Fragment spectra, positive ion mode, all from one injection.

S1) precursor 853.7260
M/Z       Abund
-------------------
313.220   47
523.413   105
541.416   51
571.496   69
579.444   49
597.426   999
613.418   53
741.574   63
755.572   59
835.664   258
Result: Best ion formula, uncertain: C55H97O6+. Much of the strong signal is not assigned to this ion. RT = 1490 s

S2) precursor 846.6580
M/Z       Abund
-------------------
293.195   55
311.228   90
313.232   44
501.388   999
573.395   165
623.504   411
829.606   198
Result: Best ion formula, uncertain: C54H88NO6+. This scan alone may not settle the call. Much of the strong signal is not assigned to this ion. RT = 1497 s

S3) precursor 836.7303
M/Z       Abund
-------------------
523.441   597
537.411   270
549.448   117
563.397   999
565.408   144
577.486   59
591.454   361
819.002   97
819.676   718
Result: Best ion formula, uncertain: C51H98NO7+. This scan alone may not settle the call. Much of the strong signal is not assigned to this ion. RT = 1500 s

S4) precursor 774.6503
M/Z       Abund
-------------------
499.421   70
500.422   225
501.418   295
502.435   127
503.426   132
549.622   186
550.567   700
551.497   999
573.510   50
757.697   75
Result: Best ion formula, uncertain: C48H86NO6+. Likely class: Glycerolipids. What was isolated is the M+2 isotope of that ion. Confidence 0.88. RT = 1514 s

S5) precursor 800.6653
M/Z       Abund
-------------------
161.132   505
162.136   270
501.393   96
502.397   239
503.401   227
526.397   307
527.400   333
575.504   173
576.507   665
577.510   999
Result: Best ion formula, uncertain: C50H88NO6+. What was isolated is the M+2 isotope of that ion. RT = 1519 s

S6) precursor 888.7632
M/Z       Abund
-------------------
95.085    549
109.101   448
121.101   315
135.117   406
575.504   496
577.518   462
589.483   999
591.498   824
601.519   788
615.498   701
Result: Best ion formula, uncertain: C55H102NO7+. RT = 1521 s

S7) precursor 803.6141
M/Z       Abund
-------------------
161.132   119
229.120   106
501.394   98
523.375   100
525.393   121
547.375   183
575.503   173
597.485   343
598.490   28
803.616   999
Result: Likely formula C50H84O6 ([M+Na]+, ion C50H84NaO6+). Confidence 0.78. RT = 1522 s

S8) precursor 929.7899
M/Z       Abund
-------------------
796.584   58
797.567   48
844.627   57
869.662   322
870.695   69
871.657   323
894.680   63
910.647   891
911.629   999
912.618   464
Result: Best ion formula, uncertain: C57H105N2O7+. Another ion of the same compound would help confirm this. RT = 1534 s

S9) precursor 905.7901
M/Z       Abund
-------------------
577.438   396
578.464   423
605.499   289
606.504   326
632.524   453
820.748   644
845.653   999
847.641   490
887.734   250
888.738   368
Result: Best ion formula, uncertain: C55H105N2O7+. Another ion of the same compound would help confirm this. RT = 1539 s

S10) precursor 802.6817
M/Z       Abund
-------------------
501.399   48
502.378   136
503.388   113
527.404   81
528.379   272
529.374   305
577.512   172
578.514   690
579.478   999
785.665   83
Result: Best ion formula, uncertain: C50H90NO6+. What was isolated is the M+2 isotope of that ion. RT = 1554 s

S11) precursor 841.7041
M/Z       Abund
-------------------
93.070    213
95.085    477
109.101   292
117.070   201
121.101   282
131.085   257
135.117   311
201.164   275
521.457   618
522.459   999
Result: Best ion formula, uncertain: C52H93N2O6+. Another ion of the same compound would help confirm this. Confidence 0.51. RT = 1555 s

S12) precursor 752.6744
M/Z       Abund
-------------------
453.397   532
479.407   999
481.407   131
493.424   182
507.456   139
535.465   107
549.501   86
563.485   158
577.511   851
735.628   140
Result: Ion formula C46H90NO6+; adduct and structure open. RT = 1571 s

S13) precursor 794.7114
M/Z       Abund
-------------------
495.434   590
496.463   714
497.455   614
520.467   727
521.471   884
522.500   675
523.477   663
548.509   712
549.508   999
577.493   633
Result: Best ion formula, uncertain: C49H94NO6+. What was isolated is the M+2 isotope of that ion. RT = 1588 s

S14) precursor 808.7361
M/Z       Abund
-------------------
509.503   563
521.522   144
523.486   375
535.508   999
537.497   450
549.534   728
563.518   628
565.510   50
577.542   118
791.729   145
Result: Best ion formula, uncertain: C50H98NO6+. RT = 1635 s

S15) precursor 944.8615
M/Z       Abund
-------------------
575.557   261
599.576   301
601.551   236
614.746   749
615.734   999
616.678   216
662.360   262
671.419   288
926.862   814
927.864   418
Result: Ion formula C60H114NO6+; adduct and structure open. RT = 1655 s

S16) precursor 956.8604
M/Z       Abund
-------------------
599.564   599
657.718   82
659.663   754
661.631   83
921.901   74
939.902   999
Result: Best ion formula, uncertain: C61H114NO6+. RT = 1722 s

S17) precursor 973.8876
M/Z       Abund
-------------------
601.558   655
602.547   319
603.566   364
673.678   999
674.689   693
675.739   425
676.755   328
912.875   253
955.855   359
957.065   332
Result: Best ion formula, uncertain: C61H117N2O6+. Another ion of the same compound would help confirm this. RT = 1757 s

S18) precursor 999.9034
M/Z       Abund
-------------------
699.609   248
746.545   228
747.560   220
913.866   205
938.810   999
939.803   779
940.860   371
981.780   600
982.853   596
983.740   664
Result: Best ion formula, uncertain: C63H119N2O6+. Another ion of the same compound would help confirm this. RT = 1762 s

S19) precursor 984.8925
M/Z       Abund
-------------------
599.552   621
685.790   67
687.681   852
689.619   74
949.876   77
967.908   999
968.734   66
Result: Ion formula C63H118NO6+; adduct and structure open. This scan alone may not settle the call. RT = 1764 s

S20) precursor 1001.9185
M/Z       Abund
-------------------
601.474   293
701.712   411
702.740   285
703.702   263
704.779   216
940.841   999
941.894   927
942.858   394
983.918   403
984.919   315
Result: Best ion formula, uncertain: C63H121N2O6+. Another ion of the same compound would help confirm this. RT = 1805 s

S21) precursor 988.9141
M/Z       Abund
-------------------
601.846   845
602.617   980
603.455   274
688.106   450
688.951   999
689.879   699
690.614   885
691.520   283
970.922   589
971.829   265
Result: Best ion formula, uncertain: C63H120NO6+. What was isolated is the M+2 isotope of that ion. RT = 1809 s

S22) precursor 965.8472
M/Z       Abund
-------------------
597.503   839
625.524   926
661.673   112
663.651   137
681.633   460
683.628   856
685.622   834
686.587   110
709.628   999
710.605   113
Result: Ion formula C61H114NaO6+; adduct and structure open. This scan alone may not settle the call. RT = 1811 s

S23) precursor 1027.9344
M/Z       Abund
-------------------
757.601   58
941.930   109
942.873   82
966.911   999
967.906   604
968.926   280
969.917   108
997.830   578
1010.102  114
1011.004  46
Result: Best ion formula, uncertain: C65H123N2O6+. Another ion of the same compound would help confirm this. Confidence 0.79. RT = 1811 s

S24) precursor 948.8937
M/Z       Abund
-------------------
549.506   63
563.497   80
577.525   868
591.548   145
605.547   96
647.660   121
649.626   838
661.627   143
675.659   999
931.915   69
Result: Ion formula C60H118NO6+; adduct and structure open. RT = 1833 s

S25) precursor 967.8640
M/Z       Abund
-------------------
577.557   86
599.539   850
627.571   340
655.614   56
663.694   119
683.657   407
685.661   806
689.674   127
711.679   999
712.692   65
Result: Ion formula C61H116NaO6+; adduct and structure open. This scan alone may not settle the call. RT = 1863 s

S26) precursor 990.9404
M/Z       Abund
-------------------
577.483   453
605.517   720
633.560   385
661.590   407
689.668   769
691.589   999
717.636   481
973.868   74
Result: Best ion formula, uncertain: C63H124NO6+. Much of the strong signal is not assigned to this ion. RT = 1920 s

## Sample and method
Organism: Homo sapiens
This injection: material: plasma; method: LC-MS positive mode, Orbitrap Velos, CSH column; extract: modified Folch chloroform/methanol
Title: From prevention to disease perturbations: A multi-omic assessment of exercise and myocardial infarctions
